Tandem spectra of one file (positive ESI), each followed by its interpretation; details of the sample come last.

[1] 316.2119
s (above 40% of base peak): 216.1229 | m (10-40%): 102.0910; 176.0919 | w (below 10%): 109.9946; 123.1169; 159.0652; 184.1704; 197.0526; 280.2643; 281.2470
[M+H]+ of C16H29NO5; best candidate, uncertain: COC(=O)CCC(=O)OCCN1C(C)(C)CC(O)CC1(C)C. RT = 3.3 min.
Chance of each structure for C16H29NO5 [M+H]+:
- COC(=O)CCC(=O)OCCN1C(C)(C)CC(O)CC1(C)C, p=0.62
- C=C(CC(=O)OC)OOCCN1C(C)(C)CC(O)CC1(C)C, p=0.06
- COC(=O)CCC(=O)OCCN1C(C)(C)CCC(O)C1(C)C, p=0.03
- not listed, p=0.29
Assigned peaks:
- 102.0910 = C5H12NO+
- 123.1169 = C9H15+
- 159.0652 = C7H11O4+
- 176.0919 = C7H14NO4+
- 216.1229 = C10H18NO4+

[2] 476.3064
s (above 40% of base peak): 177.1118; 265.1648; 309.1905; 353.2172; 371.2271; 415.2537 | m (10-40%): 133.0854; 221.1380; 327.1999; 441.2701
[M+NH4]+ of C20H42O11; best candidate, uncertain: decaethylene glycol, OCCOCCOCCOCCOCCOCCOCCOCCOCCOCCO. Class: Organooxygen compounds. RT = 3.7 min.
Chance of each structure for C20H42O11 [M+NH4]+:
- decaethylene glycol, OCCOCCOCCOCCOCCOCCOCCOCCOCCOCCO, p=0.53
- CC(O)OCCOCCOCCOCCOCCOCCOCCOCCOCCO (in silico), p=0.05
- not listed, p=0.42
Assigned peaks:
- 133.0854 = C6H13O3+
- 177.1118 = C8H17O4+
- 221.1380 = C10H21O5+
- 327.1999 = C14H31O8+
- 371.2271 = C16H35O9+
- 415.2537 = C18H39O10+ loss of C2H7NO
- 441.2701 = C20H41O10+ loss of H2O + NH3

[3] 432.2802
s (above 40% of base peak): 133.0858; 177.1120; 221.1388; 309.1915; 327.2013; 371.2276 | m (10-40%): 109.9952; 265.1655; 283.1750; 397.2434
[M+NH4]+ of C18H38O10; best candidate, uncertain: Nonaethylene glycol, OCCOCCOCCOCCOCCOCCOCCOCCOCCO. Class: Organooxygen compounds. RT = 3.7 min.
Chance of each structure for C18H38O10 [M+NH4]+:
- Nonaethylene glycol, OCCOCCOCCOCCOCCOCCOCCOCCOCCO, p=0.61
- CC(O)OCCOCCOCCOCCOCCOCCOCCOCCO (in silico), p=0.04
- not listed, p=0.35
Assigned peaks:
- 133.0858 = C6H13O3+
- 177.1120 = C8H17O4+
- 221.1388 = C10H21O5+
- 283.1750 = C12H27O7+
- 327.2013 = C14H31O8+
- 371.2276 = C16H35O9+ loss of C2H7NO
- 397.2434 = C18H37O9+ loss of H2O + NH3

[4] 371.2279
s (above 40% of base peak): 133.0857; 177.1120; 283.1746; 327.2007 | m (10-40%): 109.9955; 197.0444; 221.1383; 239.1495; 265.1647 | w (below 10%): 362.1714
Likely Octaethylene glycol, OCCOCCOCCOCCOCCOCCOCCOCCO (C16H34O9, [M+H]+). RT = 3.8 min.
Chance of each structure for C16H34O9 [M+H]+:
- Octaethylene glycol, OCCOCCOCCOCCOCCOCCOCCOCCO, p=0.81
- not listed, p=0.19
Assigned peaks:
- 133.0857 = C6H13O3+ (*CCOCCOCCO)
- 177.1120 = C8H17O4+ (*CCOCCOCCOCCO)
- 221.1383 = C10H21O5+ (*CCOCCOCCOCCOCCO)
- 239.1495 = C10H23O6+ (*OCCOCCOCCOCCOCCO)
- 265.1647 = C12H25O6+ (*CCOCCOCCOCCOCCOCCO)
- 283.1746 = C12H27O7+ (*OCCOCCOCCOCCOCCOCCO)
- 327.2007 = C14H31O8+ loss of C2H4O

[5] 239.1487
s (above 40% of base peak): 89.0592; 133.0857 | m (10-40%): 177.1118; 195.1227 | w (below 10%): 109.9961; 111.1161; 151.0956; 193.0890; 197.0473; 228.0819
Likely pentaethylene glycol, OCCOCCOCCOCCOCCO (C10H22O6, [M+H]+). Class: Organooxygen compounds. RT = 4.4 min.
Chance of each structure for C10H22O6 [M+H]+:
- pentaethylene glycol, OCCOCCOCCOCCOCCO, p=0.87
- not listed, p=0.13
Assigned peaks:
- 89.0592 = C4H9O2+ (*CCOCCO)
- 133.0857 = C6H13O3+ (*CCOCCOCCO)
- 151.0956 = C6H15O4+ (*OCCOCCOCCO)
- 177.1118 = C8H17O4+ (*CCOCCOCCOCCO)
- 195.1227 = C8H19O5+ loss of C2H4O

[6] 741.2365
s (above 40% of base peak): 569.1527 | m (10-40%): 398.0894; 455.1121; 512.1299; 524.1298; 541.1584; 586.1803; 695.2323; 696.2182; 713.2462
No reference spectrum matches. No confident formula. Precursor loses CH3NO to 696.2182, CH2O2 to 695.2323. RT = 4.9 min

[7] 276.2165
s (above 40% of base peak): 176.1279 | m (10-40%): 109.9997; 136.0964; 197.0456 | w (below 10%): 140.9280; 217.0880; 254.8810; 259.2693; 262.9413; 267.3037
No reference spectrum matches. Formula candidates: C14H30NO4+ (score 0.31, explains 48%). By mass alone: 136.0964 C5H14NO3+. RT = 7.7 min

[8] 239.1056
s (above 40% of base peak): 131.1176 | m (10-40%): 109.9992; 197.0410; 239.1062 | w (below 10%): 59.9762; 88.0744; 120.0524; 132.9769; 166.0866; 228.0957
Tentatively 4-(2-Hydroxyethyl)-1-piperazineethanesulfonic acid, O=S(=O)(O)CCN1CCN(CCO)CC1 or a related isomer (C8H18N2O4S, [M+H]+). Class: Diazinanes. RT = 7.7 min.
Chance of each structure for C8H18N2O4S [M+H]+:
- 4-(2-Hydroxyethyl)-1-piperazineethanesulfonic acid, O=S(=O)(O)CCN1CCN(CCO)CC1, p=0.47
- ethyl 4-ethoxypiperazine-1-sulfonate, CCON1CCN(S(=O)(=O)OCC)CC1, p=0.05
- not listed, p=0.48
Assigned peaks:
- 88.0744 = C4H10NO+
- 131.1176 = C6H15N2O+
- 239.1062 = C8H19N2O4S+ precursor

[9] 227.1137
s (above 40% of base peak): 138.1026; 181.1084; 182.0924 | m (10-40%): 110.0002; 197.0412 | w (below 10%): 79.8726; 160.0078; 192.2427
Ion C9H15N4O3+, likely [M+H]+ of C9H14N4O3; structure open. RT = 8.2 min.
Assigned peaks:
- 138.1026 = C7H12N3+ loss of C2H3NO3
- 181.1084 = C8H13N4O+ loss of CH2O2
- 182.0924 = C8H12N3O2+ loss of CH3NO

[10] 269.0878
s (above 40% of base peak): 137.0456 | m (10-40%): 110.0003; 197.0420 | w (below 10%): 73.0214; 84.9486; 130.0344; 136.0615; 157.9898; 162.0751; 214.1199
Tentative composition C10H13N4O5+. RT = 8.6 min.
Chance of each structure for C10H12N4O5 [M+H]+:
- Inosine, O=c1nc[nH]c2c1ncn2C1OC(CO)C(O)C1O, p=0.14
- Allopurinol riboside, OCC1OC(n2ncc3c(O)ncnc32)C(O)C1O, p=0.08
- not listed, p=0.78
Assigned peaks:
- 137.0456 = C5H5N4O+

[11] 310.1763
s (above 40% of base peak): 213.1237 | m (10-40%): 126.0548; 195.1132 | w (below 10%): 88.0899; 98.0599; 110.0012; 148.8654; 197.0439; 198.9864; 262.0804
Tentatively Pro-Pro-Pro, O=C(O)C1CCCN1C(=O)C1CCCN1C(=O)C1CCCN1 or a related isomer (C15H23N3O4, [M+H]+). RT = 10.0 min.
Chance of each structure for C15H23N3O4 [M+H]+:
- Pro-Pro-Pro, O=C(O)C1CCCN1C(=O)C1CCCN1C(=O)C1CCCN1, p=0.54
- not listed, p=0.46
Assigned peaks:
- 126.0548 = C6H8NO2+
- 195.1132 = C10H15N2O2+
- 213.1237 = C10H17N2O3+ loss of C5H7NO

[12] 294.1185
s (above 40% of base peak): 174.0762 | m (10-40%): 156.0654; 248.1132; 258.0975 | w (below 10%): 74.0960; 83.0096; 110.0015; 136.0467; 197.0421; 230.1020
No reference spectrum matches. No confident formula. Precursor loses 2 H2O to 258.0975, CH2O2 to 248.1132. By mass alone: 156.0654 C7H10NO3+. RT = 10.3 min

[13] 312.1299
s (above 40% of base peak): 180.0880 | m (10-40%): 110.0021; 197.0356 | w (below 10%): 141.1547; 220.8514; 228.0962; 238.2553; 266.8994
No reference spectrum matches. No confident formula. Precursor loses C5H8O4 to 180.0880. RT = 11.1 min

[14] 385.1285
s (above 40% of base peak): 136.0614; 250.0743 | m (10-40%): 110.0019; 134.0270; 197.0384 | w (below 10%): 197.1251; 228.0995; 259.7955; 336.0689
Likely S-adenosylhomocysteine, Nc1ncnc2c1ncn2C1OC(CSCCC(N)C(=O)O)C(O)C1O (C14H20N6O5S, [M+H]+). Class: 5'-deoxyribonucleosides. RT = 11.4 min.
Chance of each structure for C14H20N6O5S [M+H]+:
- S-adenosylhomocysteine, Nc1ncnc2c1ncn2C1OC(CSCCC(N)C(=O)O)C(O)C1O, p=0.77
- not listed, p=0.23
Assigned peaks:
- 134.0270 = C4H8NO2S+ (*SCCC(N)C(=O)O)
- 136.0614 = C5H6N5+ protonated adenine

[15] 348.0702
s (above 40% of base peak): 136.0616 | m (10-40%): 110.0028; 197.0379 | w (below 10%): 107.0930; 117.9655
Tentative composition C10H15N5O7P+. RT = 11.5 min.
Chance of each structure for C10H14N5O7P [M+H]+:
- 2'-Adenylic acid, Nc1ncnc2c1ncn2C1OC(CO)C(O)C1OP(=O)(O)O, p=0.28
- not listed, p=0.72
Assigned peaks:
- 136.0616 = C5H6N5+

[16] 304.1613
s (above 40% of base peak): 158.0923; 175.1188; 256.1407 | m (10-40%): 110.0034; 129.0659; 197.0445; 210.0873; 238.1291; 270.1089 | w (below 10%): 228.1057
Ion C11H22N5O5+, likely [M+H]+ of C11H21N5O5; structure open. RT = 12.8 min.
Assigned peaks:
- 129.0659 = C5H9N2O2+
- 158.0923 = C6H12N3O2+
- 175.1188 = C6H15N4O2+
- 210.0873 = C9H12N3O3+ loss of C2H10N2O2
- 238.1291 = C10H16N5O2+ loss of CH6O3
- 256.1407 = C10H18N5O3+ loss of CH4O2

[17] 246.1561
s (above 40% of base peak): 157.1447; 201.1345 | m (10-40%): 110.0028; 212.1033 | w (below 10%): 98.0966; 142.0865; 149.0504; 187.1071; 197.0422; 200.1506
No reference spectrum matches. No confident formula. Precursor loses CH3NO to 201.1345. By mass alone: 98.0966 C6H12N+. RT = 13.2 min

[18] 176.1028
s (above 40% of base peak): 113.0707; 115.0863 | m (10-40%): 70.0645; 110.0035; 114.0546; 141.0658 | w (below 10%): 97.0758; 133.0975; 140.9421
Likely Citrulline, NC(=O)NCCCC(N)C(=O)O (C6H13N3O3, [M+H]+). Class: Carboxylic acids and derivatives. RT = 13.6 min.
Chance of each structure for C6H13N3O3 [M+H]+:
- Citrulline, NC(=O)NCCCC(N)C(=O)O, p=0.86
- not listed, p=0.14
Assigned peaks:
- 70.0645 = C4H8N+
- 97.0758 = C5H9N2+ loss of CH5NO3
- 113.0707 = C5H9N2O+ loss of CH5NO2
- 114.0546 = C5H8NO2+ loss of CH6N2O
- 115.0863 = C5H11N2O+ loss of CH3NO2
- 133.0975 = C5H13N2O2+ loss of HNCO
- 141.0658 = C6H9N2O2+ loss of H2O + NH3

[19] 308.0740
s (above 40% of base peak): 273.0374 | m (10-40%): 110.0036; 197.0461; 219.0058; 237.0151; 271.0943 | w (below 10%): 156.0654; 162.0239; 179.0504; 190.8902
Reads as metal adduct ion. RT = 13.7 min

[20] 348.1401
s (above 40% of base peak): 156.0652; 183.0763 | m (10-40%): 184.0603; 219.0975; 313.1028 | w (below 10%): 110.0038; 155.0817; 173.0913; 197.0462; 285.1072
Ion C13H22N3O8+, likely [M+H]+ of C13H21N3O8; structure open. RT = 13.8 min.
Assigned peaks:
- 155.0817 = C7H11N2O2+
- 156.0652 = C7H10NO3+
- 183.0763 = C8H11N2O3+
- 184.0603 = C8H10NO4+
- 219.0975 = C8H15N2O5+
- 285.1072 = C12H17N2O6+ loss of CH5NO2
- 313.1028 = C13H17N2O7+ loss of H2O + NH3

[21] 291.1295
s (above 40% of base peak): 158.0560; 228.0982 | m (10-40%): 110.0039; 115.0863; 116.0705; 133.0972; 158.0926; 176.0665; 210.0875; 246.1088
Likely Argininosuccinic acid, N=C(NCCCC(N)C(=O)O)NC(CC(=O)O)C(=O)O (C10H18N4O6, [M+H]+). Class: Carboxylic acids and derivatives. RT = 14.2 min.
Chance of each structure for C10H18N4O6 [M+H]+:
- Argininosuccinic acid, N=C(NCCCC(N)C(=O)O)NC(CC(=O)O)C(=O)O, p=0.72
- not listed, p=0.28
Assigned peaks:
- 115.0863 = C5H11N2O+
- 116.0705 = C5H10NO2+ (*CCCC(N)C(=O)O)
- 133.0972 = C5H13N2O2+ (*NCCCC(N)C(=O)O)
- 158.0560 = C5H8N3O3+
- 158.0926 = C6H12N3O2+ (*C(=N)NCCCC(N)C(=O)O)
- 176.0665 = C5H10N3O4+ (*NC(=N)NC(CC(=O)O)C(=O)O)
- 210.0875 = C9H12N3O3+ loss of CH7NO3
- 228.0982 = C9H14N3O4+ loss of CH5NO2
- 246.1088 = C9H16N3O5+ loss of CH3NO

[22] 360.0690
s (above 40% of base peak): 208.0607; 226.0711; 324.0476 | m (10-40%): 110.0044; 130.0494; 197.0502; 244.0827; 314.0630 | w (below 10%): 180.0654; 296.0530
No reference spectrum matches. No confident formula. Precursor loses 2 H2O to 324.0476, CH2O2 to 314.0630. By mass alone: 130.0494 C5H8NO3+. RT = 15.4 min

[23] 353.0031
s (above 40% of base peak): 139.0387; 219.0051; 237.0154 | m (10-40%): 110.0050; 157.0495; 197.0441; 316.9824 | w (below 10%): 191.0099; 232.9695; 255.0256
Tentative composition C7H15O12P2+. RT = 15.9 min.
Assigned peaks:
- 139.0387 = C7H7O3+
- 157.0495 = C7H9O4+
- 191.0099 = C6H8O5P+
- 255.0256 = C7H12O8P+ loss of H3PO4
- 316.9824 = C7H11O10P2+ loss of 2 H2O

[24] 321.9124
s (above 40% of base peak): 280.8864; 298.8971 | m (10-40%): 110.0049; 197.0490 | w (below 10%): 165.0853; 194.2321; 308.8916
Reads as inorganic or metal-containing ion. RT = 16.1 min

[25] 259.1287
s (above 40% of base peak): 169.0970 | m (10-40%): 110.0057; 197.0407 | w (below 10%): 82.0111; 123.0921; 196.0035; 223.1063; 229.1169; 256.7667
Tentative composition C11H19N2O5+. RT = 24.2 min.
Assigned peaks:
- 123.0921 = C7H11N2+
- 169.0970 = C8H13N2O2+ loss of C3H6O3
- 223.1063 = C11H15N2O3+ loss of 2 H2O
- 229.1169 = C10H17N2O4+ loss of CH2O

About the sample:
Source: Schizosaccharomyces pombe
Acquired on: LTQ Orbitrap Classic (Thermo Scientific)
Material: cell extract
Data set: MetaboLights MTBLS316 - GNPS Specific biomarkers for stochastic division patterns and starvation-induced quiescence under limited glucose levels in fission yeast
Tags: Schizosaccharomyces pombe
